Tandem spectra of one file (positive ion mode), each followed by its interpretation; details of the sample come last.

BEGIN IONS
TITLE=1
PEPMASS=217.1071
155.070 100 C8H11O3+ loss of C2H6O2
173.081 81 C8H13O4+ loss of C2H4O
217.107 76 C10H17O5+ precursor
111.044 53 C6H7O2+
129.055 30 C6H9O3+ loss of C4H8O2
83.050 18 C5H7O+
101.060 16 C5H9O2+
89.060 13 C4H9O2+
55.055 10 C4H7+
199.096 7 C10H15O4+ loss of H2O
127.075 6 C7H11O2+ loss of C3H6O3
156.074 6
174.084 6
194.943 4
85.065 4 C5H9O+
END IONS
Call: [M+H]+ of C10H16O5; a weak lead is Lactone G (AA-DEG), O=C1CCCCC(=O)OCCOCCO1 or something close to it. Elutes at 958 s.
Structure candidates for C10H16O5 [M+H]+, most likely first: Lactone G (AA-DEG), O=C1CCCCC(=O)OCCOCCO1: 31% | something else: 69%

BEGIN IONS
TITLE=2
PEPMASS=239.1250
181.084 100 C8H14NaO3+ loss of C3H6O
239.126 75 C11H20NaO4+ precursor
89.060 52 C4H9O2+
123.042 21 C5H8NaO2+
133.086 19
123.081 13
174.964 11
109.065 7 C7H9O+
179.107 7 C11H15O2+ loss of H5NaO2
193.001 7
113.060 7 C6H9O2+
197.985 6
221.118 6
193.123 6
182.088 6
111.045 6 C6H7O2+
121.102 6
146.982 5
109.102 5 C8H13+
95.086 5 C7H11+
175.112 5
119.086 5 C9H11+
END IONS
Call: Tentative composition C11H20NaO4+. Elutes at 887 s.

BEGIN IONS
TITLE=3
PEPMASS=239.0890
239.089 100 C10H16NaO5+ precursor
181.084 17 C8H14NaO3+ loss of C2H2O2
89.060 16 C4H9O2+
133.086 5
123.081 4
174.965 3
121.101 3
123.042 3 C5H8NaO2+
95.086 3 C7H11+
146.982 3
111.044 3 C6H7O2+
137.097 2
84.960 2
197.984 2
175.112 2
193.123 2
221.118 2
81.071 2 C6H9+
93.070 2 C7H9+
109.065 2 C7H9O+
203.107 2
179.105 2
END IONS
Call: Tentative composition C10H16NaO5+. Elutes at 899 s.

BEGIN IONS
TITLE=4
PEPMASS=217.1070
155.070 100 C8H11O3+ loss of C2H6O2
217.107 77 C10H17O5+ precursor
173.081 69 C8H13O4+ loss of C2H4O
111.044 43 C6H7O2+
129.055 31 C6H9O3+ loss of C4H8O2
83.050 19 C5H7O+
151.938 16
101.060 15 C5H9O2+
89.060 12 C4H9O2+
153.937 11
55.055 10 C4H7+
156.074 7
127.075 7 C7H11O2+ loss of C3H6O3
199.096 7 C10H15O4+ loss of H2O
174.085 5
END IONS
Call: [M+H]+ of C10H16O5; a weak lead is Lactone G (AA-DEG), O=C1CCCCC(=O)OCCOCCO1 or something close to it. Elutes at 895 s.
Structure candidates for C10H16O5 [M+H]+, most likely first: Lactone G (AA-DEG), O=C1CCCCC(=O)OCCOCCO1: 31% | something else: 69%

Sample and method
Source given for the study: environmental samples
Material: algae extract
Method: laboratory 12
Extract: PPL solid-phase extraction
Title: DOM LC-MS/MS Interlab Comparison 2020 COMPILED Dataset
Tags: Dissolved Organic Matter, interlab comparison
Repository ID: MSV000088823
